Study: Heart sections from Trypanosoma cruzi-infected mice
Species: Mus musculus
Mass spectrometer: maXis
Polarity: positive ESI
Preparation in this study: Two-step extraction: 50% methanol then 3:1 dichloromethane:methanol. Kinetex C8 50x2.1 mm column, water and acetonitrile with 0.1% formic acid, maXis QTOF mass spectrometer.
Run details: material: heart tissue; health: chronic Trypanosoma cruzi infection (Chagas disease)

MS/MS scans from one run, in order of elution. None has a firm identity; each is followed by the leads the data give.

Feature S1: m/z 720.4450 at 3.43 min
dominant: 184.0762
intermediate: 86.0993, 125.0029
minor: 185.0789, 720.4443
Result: Probably PC 28:3;O3, C36H66NO11P, as [M+H]+. (p = 0.74)

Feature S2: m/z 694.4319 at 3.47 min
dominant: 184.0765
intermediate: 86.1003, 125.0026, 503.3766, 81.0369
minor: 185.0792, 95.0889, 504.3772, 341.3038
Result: Ranked ion formulas (unconfirmed): C34H65NO11P+ 0.12. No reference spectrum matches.

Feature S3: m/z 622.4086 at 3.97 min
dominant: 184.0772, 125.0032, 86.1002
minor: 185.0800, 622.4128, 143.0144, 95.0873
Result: Ion formula C31H61NO9P+; adduct and structure open. This scan alone may not settle the call.

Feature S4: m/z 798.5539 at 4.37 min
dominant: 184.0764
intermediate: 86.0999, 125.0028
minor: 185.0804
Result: Tentative composition C44H79NO9P+. The selected precursor is its M+2 isotope peak. (p = 0.52)

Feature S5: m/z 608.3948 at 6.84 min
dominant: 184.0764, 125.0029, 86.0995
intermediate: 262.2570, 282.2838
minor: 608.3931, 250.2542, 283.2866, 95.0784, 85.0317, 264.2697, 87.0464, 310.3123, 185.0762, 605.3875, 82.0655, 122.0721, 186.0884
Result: C30H59NO9P+; most likely C30H58NO9P as [M+H]+. No structure assigned. Likely class: Glycerophospholipids. This scan alone may not settle the call. (p = 0.74)

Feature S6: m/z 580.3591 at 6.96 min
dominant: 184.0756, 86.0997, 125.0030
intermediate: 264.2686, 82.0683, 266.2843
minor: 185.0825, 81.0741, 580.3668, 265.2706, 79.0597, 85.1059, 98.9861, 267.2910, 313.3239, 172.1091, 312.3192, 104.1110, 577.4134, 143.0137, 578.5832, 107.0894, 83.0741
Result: Probably PC 20:1;O, C28H54NO9P, as [M+H]+. (p = 0.77)

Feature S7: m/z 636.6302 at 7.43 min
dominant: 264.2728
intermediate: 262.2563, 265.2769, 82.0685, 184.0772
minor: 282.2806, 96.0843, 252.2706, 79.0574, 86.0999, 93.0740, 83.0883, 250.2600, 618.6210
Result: Tentative composition C41H82NO3+. This scan alone may not settle the call. Some main peaks are unassigned, so the spectrum may be mixed.

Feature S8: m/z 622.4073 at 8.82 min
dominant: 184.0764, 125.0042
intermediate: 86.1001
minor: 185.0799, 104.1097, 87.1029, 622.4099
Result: Probably PC 23:1;O, C31H60NO9P, as [M+H]+. This scan alone may not settle the call. (p = 0.75)
